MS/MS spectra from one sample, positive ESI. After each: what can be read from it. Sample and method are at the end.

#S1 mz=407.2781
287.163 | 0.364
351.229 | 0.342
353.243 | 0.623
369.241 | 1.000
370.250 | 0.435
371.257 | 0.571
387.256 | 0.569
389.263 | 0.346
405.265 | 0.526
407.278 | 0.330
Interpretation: Tentative composition C24H39O5+. Retention 4.2 min.

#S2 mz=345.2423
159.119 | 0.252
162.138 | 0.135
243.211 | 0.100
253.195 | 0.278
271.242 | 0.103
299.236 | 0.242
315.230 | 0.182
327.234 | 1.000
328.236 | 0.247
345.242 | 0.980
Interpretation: The ion is C22H33O3+. This scan alone may not settle the call. Retention 4.4 min.

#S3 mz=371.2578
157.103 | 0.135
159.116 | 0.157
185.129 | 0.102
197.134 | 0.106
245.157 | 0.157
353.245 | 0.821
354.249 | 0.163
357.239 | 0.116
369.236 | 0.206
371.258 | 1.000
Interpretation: The ion is C24H35O3+. May be an in-source fragment. Retention 4.2 min.

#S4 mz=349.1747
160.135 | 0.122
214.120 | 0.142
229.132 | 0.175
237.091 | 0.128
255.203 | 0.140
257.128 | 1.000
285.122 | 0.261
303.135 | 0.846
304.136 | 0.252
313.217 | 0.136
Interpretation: Unknown. Retention 3.9 min.

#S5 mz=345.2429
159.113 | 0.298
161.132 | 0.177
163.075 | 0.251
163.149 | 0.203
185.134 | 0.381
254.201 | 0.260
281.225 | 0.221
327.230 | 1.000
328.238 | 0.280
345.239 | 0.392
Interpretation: The ion is C22H33O3+. Retention 4.3 min.

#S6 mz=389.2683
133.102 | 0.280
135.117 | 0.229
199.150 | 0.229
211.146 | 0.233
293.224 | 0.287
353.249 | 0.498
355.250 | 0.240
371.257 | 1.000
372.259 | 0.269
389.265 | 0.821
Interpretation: Neutral losses: H2O to 371.257. Small ions: 133.102 C10H13+. Retention 4.1 min.

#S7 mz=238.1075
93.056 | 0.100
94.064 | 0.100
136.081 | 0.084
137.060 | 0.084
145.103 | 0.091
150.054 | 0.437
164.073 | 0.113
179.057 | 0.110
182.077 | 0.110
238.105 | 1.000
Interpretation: Small ions: 137.060 C8H9O2+. Retention 4.0 min.

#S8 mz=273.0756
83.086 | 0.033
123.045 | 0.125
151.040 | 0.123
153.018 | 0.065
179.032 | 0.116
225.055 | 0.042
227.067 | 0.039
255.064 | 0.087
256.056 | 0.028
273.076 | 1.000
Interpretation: Ion C15H13O5+, likely [M+H]+ of C15H12O5; structure open. Retention 4.1 min.

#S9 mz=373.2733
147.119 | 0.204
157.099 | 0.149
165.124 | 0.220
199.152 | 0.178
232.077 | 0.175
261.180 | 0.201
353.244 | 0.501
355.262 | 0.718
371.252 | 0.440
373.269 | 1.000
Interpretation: Neutral losses: H2O to 355.262. Retention 4.2 min.

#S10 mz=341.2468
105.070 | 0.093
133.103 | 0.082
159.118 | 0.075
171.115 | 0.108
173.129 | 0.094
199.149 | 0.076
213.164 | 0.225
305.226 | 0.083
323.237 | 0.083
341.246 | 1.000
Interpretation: Neutral losses: H2O to 323.237, 2 H2O to 305.226. Small ions: 105.070 C8H9+. Retention 4.3 min.

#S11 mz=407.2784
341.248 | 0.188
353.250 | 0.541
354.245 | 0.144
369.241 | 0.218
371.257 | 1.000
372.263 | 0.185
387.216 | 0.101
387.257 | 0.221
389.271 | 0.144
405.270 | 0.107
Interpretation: Ion C24H39O5+, likely [M+H]+ of C24H38O5; structure open. Retention 4.2 min.

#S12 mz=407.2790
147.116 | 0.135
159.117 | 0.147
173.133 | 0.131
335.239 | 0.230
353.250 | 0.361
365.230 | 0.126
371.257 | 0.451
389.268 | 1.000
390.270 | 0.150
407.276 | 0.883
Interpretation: Neutral losses: H2O to 389.268, 2 H2O to 371.257. Small ions: 173.133 C13H17+, 159.117 C12H15+. Retention 4.1 min.

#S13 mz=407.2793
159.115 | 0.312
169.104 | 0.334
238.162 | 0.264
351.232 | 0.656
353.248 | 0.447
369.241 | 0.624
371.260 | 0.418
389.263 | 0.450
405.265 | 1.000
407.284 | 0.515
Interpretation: Neutral losses: 3 H2O to 353.248. Retention 4.3 min.

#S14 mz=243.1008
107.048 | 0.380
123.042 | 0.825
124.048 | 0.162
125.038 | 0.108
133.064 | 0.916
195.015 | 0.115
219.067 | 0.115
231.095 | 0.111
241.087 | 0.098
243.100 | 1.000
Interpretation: The ion is C15H15O3+. This scan alone may not settle the call. Retention 4.4 min.

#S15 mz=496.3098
293.227 | 0.089
335.239 | 0.100
353.252 | 0.089
378.268 | 0.086 C19H40NO4S+
396.287 | 0.130 C23H40O5+•
414.302 | 0.247 C23H44NO3S+ (C4H2O2 lost)
415.291 | 0.082 C26H41NOS+•
460.284 | 0.088
478.297 | 0.289 C27H44NO4S+ (H2O lost)
496.308 | 1.000 C27H46NO5S+ (precursor)
Interpretation: Tentative composition C27H46NO5S+. Confidence 0.60. Retention 4.4 min.

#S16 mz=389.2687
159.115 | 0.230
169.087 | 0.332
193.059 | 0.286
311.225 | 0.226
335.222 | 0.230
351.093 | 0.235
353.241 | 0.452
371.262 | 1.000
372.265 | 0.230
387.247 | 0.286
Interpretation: Tentative composition C24H37O4+. Some main peaks are unassigned, so the spectrum may be mixed. Retention 3.9 min.

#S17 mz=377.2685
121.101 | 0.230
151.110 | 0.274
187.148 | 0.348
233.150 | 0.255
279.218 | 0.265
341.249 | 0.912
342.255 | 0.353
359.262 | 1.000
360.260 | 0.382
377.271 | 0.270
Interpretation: The ion is C23H37O4+. Some main peaks are unassigned, so the spectrum may be mixed. Retention 4.3 min.

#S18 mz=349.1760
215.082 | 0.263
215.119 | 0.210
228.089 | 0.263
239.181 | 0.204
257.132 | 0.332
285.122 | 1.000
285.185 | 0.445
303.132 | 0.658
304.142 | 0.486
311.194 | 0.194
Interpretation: Tentative composition C18H25N2O5+. Retention 4.1 min.

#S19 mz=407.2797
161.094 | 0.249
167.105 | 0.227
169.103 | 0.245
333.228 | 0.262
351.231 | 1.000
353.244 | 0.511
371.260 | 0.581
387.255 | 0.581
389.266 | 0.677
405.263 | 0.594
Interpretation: Tentative composition C24H39O5+. Retention 4.0 min.

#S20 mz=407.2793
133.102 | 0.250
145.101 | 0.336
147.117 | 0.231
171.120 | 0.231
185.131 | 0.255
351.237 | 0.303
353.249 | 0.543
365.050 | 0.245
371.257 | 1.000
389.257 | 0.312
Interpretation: Ion C24H39O5+, likely [M+H]+ of C24H38O5; structure open. Retention 4.1 min.

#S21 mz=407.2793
159.117 | 0.188 C12H15+
183.116 | 0.311 C14H15+
353.246 | 1.000 C24H33O2+ (3 H2O lost)
369.241 | 0.566
371.259 | 0.940 C24H35O3+ (2 H2O lost)
372.261 | 0.401
387.254 | 0.212
389.267 | 0.361 C24H37O4+ (H2O lost)
405.263 | 0.315
407.276 | 0.358 C24H39O5+ (precursor)
Interpretation: [M+H]+ of C24H38O5; a weak lead is 3-Dehydrocholic acid, CC(CCC(=O)O)C1CCC2C3C(O)CC4CC(=O)CCC4(C)C3CC(O)C12C or something close to it. Likely class: Steroids and steroid derivatives. Confidence 0.51. Retention 4.2 min.
Structure candidates for C24H38O5 [M+H]+, most likely first: 3-Dehydrocholic acid, CC(CCC(=O)O)C1CCC2C3C(O)CC4CC(=O)CCC4(C)C3CC(O)C12C, p=12%; not listed, p=88%

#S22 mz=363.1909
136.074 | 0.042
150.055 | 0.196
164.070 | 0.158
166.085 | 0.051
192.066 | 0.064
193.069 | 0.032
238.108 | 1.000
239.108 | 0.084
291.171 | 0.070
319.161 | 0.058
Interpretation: Tentative composition C19H27N2O5+. This ion alone may not settle the call. Retention 4.0 min.

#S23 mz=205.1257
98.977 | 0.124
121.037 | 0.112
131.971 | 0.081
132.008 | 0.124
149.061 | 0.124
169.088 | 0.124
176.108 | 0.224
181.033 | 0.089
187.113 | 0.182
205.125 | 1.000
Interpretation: Tentative composition C10H21O2S+. This scan alone may not settle the call. Retention 4.3 min.

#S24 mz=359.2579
119.087 | 0.085
145.101 | 0.079 C11H13+
163.078 | 0.063
193.128 | 0.063
199.148 | 0.132 C15H19+
213.128 | 0.063 C15H17O+
303.195 | 0.072 C19H27O3+ (C4H8 lost)
341.247 | 1.000 C23H33O2+ (H2O lost)
342.251 | 0.198
359.258 | 0.529 C23H35O3+ (precursor)
Interpretation: Ion C23H35O3+, likely [M+H]+ of C23H34O3; structure open. Confidence 0.80. Retention 4.3 min.

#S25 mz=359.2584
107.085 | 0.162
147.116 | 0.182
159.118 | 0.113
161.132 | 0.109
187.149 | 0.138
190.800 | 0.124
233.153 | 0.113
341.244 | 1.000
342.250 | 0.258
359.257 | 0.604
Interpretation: Tentative composition C23H35O3+. Retention 4.3 min.

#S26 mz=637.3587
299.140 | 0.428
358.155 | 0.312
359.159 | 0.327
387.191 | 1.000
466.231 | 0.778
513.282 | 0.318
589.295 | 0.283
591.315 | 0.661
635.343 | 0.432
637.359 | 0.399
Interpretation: Neutral losses: C2H6O to 591.315. Retention 4.3 min.

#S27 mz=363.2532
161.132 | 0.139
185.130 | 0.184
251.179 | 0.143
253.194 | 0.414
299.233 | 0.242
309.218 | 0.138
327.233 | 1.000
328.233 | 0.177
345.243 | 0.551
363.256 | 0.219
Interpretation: Ion C22H35O4+, likely [M+H]+ of C22H34O4; structure open. Retention 4.4 min.

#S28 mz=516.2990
119.086 | 0.141 C9H11+
126.021 | 0.494 C2H8NO3S+
133.098 | 0.278
337.250 | 0.479
462.271 | 0.318
480.276 | 1.000 C26H42NO5S+ (2 H2O lost)
481.284 | 0.198 C26H43NO5S+•
482.278 | 0.159
498.287 | 0.293 C26H44NO6S+ (H2O lost)
514.308 | 0.159
Interpretation: Ion C26H46NO7S+, likely [M+H]+ of C26H45NO7S; structure open. Likely class: Steroids and steroid derivatives. Confidence 0.70. Retention 4.0 min.
Structure candidates for C26H45NO7S [M+H]+, most likely first: taurohyocholic acid, CC(CCC(=O)NCCS(=O)(=O)O)C1CCC2C3C(O)C(O)C4CC(O)CCC4(C)C3CCC12C, p=14%; CC(CCC(=O)NCCS(=O)(=O)O)C1CCC2C3(O)CCC4CC(O)CCC4(C)C3CC(O)C12C, p=9%; CC(CCC(=O)NCCS(=O)(=O)O)C1CCC2C3C(O)CC4CC(O)CCC4(C)C3(O)CCC12C, p=3%; not listed, p=74%

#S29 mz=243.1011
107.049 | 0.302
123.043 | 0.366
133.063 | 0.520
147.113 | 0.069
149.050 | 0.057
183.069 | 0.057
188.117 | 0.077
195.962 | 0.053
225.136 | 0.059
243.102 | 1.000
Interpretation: The ion is C15H15O3+. This scan alone may not settle the call. Retention 4.3 min.

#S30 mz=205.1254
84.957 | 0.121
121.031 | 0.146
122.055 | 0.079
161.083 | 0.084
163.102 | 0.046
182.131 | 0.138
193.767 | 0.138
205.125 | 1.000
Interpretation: Tentative composition C10H21O2S+. Retention 4.3 min.

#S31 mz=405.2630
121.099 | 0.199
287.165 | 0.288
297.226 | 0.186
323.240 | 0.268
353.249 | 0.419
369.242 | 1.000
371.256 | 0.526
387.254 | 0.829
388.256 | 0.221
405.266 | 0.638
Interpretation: Neutral losses: 2 H2O to 369.242. Candidate ion formulas, none certain: C24H37O5+ 0.90. Top candidate: [M+H]+ of C24H36O5. Assuming C24H37O5+: fragment formulas: 387.254 C24H35O4+, 369.242 C24H33O3+, 287.165 C18H23O3+. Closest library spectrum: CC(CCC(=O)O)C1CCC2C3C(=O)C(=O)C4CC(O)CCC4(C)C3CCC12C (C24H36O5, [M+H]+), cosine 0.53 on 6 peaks; too weak to name it. Retention 4.2 min.

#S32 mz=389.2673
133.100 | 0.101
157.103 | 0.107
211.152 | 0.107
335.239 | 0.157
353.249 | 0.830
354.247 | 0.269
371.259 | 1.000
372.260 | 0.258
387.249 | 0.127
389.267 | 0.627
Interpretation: The ion is C24H37O4+. This scan alone may not settle the call. Retention 4.2 min.

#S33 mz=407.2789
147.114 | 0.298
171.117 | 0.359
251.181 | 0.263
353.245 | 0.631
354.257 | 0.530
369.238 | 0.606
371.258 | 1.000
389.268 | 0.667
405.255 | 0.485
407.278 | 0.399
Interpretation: Ion C24H39O5+, likely [M+H]+ of C24H38O5; structure open. Retention 4.2 min.

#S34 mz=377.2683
131.084 | 0.107
135.115 | 0.094
171.114 | 0.091
235.172 | 0.094
295.228 | 0.081
341.246 | 1.000 C23H33O2+ (2 H2O lost)
342.249 | 0.278
357.242 | 0.088
359.259 | 0.273
360.262 | 0.096
Interpretation: Ion C23H37O4+, likely [M+H]+ of C23H36O4; structure open. Confidence 0.85. Retention 4.3 min.

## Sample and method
Organism: Mus musculus
Acquired on: Bruker impact HD (Q-TOF)
Preparation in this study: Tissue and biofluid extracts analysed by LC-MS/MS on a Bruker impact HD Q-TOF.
Sample metadata: time: embryonic day 17.5
Project: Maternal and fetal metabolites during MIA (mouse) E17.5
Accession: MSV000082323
